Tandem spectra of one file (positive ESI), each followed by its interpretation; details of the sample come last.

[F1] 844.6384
93.1290 <5.2>,
95.9073 <5.4>,
146.9807 <17.7>,
155.8201 <5.3>,
184.0727 <100.0> = C5H15NO4P+,
207.9969 <5.9>,
250.1952 <5.2>,
360.1584 <6.8>,
382.4701 <5.0>,
661.5035 <33.8>,
739.4929 <6.5>,
813.6469 <6.3>
Annotation: Ion formula probably C47H91NO9P+. A better scan would help confirm this. Estimated probability 0.73. Retention 53.0 min.

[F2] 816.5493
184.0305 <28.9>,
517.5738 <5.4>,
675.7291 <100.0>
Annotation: Ion formula probably C47H79NO8P+. Some main peaks are unassigned, so the spectrum may be mixed. Retention 53.1 min.

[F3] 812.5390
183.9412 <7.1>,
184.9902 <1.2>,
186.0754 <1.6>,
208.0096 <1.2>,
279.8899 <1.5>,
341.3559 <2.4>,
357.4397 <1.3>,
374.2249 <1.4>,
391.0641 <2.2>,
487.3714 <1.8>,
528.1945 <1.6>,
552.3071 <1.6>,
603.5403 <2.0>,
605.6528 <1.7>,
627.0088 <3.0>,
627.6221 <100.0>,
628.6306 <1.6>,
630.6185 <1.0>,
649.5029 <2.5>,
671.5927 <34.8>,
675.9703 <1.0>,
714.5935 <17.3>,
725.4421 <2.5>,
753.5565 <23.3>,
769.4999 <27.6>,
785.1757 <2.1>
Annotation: Ion formula C44H79NO10P+; adduct and structure open. A better scan would help confirm this. Some main peaks are unassigned, so the spectrum may be mixed. Retention 53.1 min.

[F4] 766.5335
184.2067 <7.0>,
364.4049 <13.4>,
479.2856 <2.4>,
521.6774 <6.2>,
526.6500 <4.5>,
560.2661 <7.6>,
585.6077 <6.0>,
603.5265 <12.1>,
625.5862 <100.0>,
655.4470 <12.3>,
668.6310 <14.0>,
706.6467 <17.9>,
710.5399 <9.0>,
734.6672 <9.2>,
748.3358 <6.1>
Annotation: Ion formula C43H77NO8P+; adduct and structure open. A better scan would help confirm this. Retention 53.1 min.

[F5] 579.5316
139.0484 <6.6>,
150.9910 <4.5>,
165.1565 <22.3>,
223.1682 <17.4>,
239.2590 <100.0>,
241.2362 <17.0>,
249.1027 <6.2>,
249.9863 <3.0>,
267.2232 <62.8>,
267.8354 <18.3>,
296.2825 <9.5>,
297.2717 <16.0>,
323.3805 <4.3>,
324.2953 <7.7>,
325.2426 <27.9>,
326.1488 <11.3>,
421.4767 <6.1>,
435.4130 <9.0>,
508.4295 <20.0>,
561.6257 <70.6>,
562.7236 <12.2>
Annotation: Ion formula C37H71O4+; adduct and structure open. A better scan would help confirm this. Retention 53.2 min.

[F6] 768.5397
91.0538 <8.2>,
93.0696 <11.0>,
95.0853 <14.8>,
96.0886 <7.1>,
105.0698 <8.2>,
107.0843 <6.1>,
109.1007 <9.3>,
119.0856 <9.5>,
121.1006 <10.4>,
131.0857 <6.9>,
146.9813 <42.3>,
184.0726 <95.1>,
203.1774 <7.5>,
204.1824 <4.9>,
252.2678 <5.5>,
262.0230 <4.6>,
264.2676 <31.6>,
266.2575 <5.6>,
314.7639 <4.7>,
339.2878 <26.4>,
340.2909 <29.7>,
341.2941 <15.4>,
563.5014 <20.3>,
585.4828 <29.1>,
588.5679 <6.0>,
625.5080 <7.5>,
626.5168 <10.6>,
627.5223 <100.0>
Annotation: Precursor loses C2H8NO4P to 627.5223. Small ions: 131.0857 C10H11+, 121.1006 C9H13+, 119.0856 C9H11+, 109.1007 C8H13+, 105.0698 C8H9+, 95.0853 C7H11+, 93.0696 C7H9+, 91.0538 C7H7+. No confident formula. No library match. Retention 53.2 min.

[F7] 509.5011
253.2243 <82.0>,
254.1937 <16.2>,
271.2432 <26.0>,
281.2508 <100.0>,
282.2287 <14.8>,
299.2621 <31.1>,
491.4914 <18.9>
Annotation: Ion formula C32H65N2O2+; adduct and structure open. A better scan would help confirm this. Some main peaks are unassigned, so the spectrum may be mixed. Retention 53.8 min.

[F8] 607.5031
91.0539 <21.7> = C7H7+,
93.0695 <37.0> = C7H9+,
95.0852 <50.6> = C7H11+,
97.0644 <27.5> = C6H9O+,
97.1009 <17.7> = C7H13+,
105.0698 <11.8> = C8H9+,
107.0852 <26.8> = C8H11+,
109.1008 <25.4> = C8H13+,
111.0798 <4.4> = C7H11O+,
111.1167 <5.2> = C8H15+,
117.0695 <4.4> = C9H9+,
119.0848 <9.4> = C9H11+,
121.1007 <34.8> = C9H13+,
123.1161 <9.4> = C9H15+,
129.0696 <3.3>,
131.0850 <11.1> = C10H11+,
133.1001 <5.0> = C10H13+,
135.1162 <22.2> = C10H15+,
137.1339 <3.4>,
143.0850 <4.2> = C11H11+,
145.1007 <6.0> = C11H13+,
147.1171 <6.5> = C11H15+,
149.1325 <7.3> = C11H17+,
159.1162 <4.1> = C12H15+,
173.1315 <4.7> = C13H17+,
199.1476 <3.7>,
279.2669 <100.0> = C19H35O+,
607.5036 <24.0> = precursor
Annotation: Ion formula probably C41H67O3+. Retention 54.1 min.

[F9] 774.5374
198.0462 <20.1>,
347.4167 <2.1>,
385.3060 <65.1>,
385.9499 <7.6>,
390.3464 <100.0> = C26H46O2+•,
649.8818 <2.0>,
650.7968 <13.1>,
756.7635 <34.6>
Annotation: Ion formula C45H77NO7P+; adduct and structure open. Likely class: Glycerophospholipids. A better scan would help confirm this. Estimated probability 0.98. Retention 54.3 min.

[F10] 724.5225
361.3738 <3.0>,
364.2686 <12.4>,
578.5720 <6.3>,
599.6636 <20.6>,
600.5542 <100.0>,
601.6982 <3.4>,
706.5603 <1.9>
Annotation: Ion formula probably C41H75NO7P+. Retention 54.7 min.

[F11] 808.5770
184.0775 <1.1>,
264.2740 <1.5>,
625.5866 <22.1> = C41H78NaO2+,
628.6155 <48.7>,
630.7273 <8.4>,
646.6599 <25.0>,
749.5096 <100.0> = C41H75NaO8P+ (loss of C3H9N),
750.4498 <4.1>
Annotation: Ion formula probably C44H84NNaO8P+. Likely class: Glycerophospholipids. A better scan would help confirm this. Estimated probability 0.75. Retention 55.0 min.

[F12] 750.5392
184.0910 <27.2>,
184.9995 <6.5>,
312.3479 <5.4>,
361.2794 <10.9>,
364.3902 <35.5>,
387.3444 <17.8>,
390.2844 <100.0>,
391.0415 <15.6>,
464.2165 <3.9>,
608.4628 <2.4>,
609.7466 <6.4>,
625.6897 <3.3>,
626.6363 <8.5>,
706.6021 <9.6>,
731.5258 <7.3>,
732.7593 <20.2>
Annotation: Ion formula probably C43H77NO7P+. Retention 55.1 min.

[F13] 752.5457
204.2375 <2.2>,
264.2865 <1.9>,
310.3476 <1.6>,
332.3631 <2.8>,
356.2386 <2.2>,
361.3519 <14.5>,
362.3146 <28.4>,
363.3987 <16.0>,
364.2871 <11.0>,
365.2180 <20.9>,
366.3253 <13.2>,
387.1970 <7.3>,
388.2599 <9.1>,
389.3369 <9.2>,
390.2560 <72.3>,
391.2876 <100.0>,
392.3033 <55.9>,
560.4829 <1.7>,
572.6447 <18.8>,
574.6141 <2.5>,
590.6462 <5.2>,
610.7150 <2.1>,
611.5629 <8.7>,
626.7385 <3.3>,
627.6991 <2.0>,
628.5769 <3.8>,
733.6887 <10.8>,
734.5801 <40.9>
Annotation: Ion formula probably C43H77NO7P+. What was isolated is the M+2 isotope of that ion. Retention 55.1 min.

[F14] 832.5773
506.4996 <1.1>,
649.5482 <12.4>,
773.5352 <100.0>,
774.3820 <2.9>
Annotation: Ion formula probably C46H84NNaO8P+. A better scan would help confirm this. Retention 55.3 min.

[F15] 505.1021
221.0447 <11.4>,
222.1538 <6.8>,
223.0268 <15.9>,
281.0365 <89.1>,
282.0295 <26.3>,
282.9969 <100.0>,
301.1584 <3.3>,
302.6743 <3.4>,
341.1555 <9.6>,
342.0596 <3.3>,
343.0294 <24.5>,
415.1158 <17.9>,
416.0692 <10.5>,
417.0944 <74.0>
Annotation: Likely siloxane background ion. A better scan would help confirm this. Estimated probability 0.93. Retention 55.3 min.

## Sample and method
Source: Mus musculus
MS platform: LTQ Orbitrap Velos
Study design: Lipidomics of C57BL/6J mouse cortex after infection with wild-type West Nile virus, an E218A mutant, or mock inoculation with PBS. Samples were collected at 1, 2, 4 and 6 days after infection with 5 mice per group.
Sample metadata: material: brain cortex; method: LC-MS/MS lipidomics, positive mode, C18 150 mm; time: 2 days; strain: C57BL/6J; extract: MPLEx chloroform/methanol, lipid phase; treatment: West Nile virus E218A mutant
Dataset: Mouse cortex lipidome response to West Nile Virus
